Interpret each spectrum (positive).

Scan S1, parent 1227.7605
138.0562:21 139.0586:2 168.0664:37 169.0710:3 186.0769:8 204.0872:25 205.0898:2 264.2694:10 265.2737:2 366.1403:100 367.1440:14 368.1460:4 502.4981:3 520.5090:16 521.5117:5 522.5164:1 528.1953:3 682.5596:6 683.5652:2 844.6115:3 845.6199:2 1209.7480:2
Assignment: [M+H]+ of C60H110N2O23; a weak lead is CCCCCCCCCCCCCC=CC(O)C(COC1OC(CO)C(OC2OC(CO)C(OC3OC(CO)C(O)C(O)C3NC(C)=O)C(OC3OC(CO)C(O)C(O)C3O)C2O)C(O)C1O)NC(=O)CCCCCCCCCCCCCCC or something close to it. Eluted at 9.0 min.

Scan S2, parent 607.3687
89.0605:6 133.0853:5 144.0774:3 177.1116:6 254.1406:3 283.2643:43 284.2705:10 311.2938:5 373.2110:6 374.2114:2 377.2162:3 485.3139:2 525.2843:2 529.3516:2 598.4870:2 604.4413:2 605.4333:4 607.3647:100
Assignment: Losses from the precursor: C12H20O10 to 283.2643. Fragments with one fitting formula: 89.0605 C4H9O2+. Eluted at 7.9 min.

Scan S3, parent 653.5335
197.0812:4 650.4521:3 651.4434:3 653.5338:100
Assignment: Ion formula probably C39H73O7+. This ion alone may not settle the call. Eluted at 11.1 min.

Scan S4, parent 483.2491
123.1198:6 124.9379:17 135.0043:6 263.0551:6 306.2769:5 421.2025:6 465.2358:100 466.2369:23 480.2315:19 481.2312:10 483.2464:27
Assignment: Candidate ion formulas, none certain: C27H35N2O6+ (score 0.51, explains 64%). The first would be C27H34N2O6 as [M+H]+. Eluted at 7.8 min.

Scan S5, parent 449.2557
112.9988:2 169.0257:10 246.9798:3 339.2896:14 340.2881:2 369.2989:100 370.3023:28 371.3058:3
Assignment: Assigned ions: 369.2989 C20H42NaO4+, 339.2896 C19H40NaO3+. Likely 2-[2-(2-tetradecoxyethoxy)ethoxy]ethyl hydrogen sulfate, CCCCCCCCCCCCCCOCCOCCOCCOS(=O)(=O)O or a close isomer (C20H42O7S, [M+Na]+). Eluted at 7.4 min.
Ranked candidates for C20H42O7S [M+Na]+: 2-[2-(2-tetradecoxyethoxy)ethoxy]ethyl hydrogen sulfate, CCCCCCCCCCCCCCOCCOCCOCCOS(=O)(=O)O 0.78; not listed 0.22

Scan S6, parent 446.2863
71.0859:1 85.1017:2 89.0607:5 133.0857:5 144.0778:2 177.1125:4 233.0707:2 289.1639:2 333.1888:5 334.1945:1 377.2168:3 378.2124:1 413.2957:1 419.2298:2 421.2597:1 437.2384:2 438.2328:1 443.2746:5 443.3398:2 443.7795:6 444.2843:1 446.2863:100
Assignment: Fragments with one fitting formula: 89.0607 C4H9O2+, 85.1017 C6H13+, 71.0859 C5H11+. Commonly read as 89.0607 (polyethylene glycol unit), though other structures fit. Eluted at 7.2 min.

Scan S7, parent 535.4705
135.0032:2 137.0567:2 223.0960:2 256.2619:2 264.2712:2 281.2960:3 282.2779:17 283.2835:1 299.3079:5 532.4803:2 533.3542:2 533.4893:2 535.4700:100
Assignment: Ion formula probably C32H64NaO4+. This ion alone may not settle the call. Eluted at 11.8 min.

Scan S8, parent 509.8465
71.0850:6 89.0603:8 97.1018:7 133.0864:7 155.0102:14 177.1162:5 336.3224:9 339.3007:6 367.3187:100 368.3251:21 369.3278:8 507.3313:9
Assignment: Fragments with one fitting formula: 97.1018 C7H13+, 89.0603 C4H9O2+, 71.0850 C5H11+. Eluted at 7.2 min.

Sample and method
Source: Homo sapiens
Instrument: maXis
Study design: Saliva from ten healthy volunteers was collected at nine time points over a day, with some time points taken before and after tooth brushing. The study profiles saliva metabolite variation over time and with brushing.
Run details: material: saliva; method: Vials; treatment: after tooth brushing; extract: methanol; time: time point 9
Title: SEED - Saliva Metabolomics
MassIVE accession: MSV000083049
